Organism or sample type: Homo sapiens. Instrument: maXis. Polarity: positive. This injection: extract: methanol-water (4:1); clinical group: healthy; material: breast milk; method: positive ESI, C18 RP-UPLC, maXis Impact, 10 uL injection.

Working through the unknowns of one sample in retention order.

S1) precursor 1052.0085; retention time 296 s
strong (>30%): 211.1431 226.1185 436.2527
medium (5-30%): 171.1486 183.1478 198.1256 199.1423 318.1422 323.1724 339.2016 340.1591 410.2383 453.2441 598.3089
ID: Unassigned.

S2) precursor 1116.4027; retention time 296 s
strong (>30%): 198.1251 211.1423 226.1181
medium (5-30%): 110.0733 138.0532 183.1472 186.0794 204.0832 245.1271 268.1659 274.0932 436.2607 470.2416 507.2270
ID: Unknown.

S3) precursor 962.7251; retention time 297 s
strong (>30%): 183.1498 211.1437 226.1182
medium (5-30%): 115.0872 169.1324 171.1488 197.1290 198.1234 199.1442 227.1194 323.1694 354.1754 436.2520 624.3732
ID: By mass alone: 115.0872 C5H11N2O+.
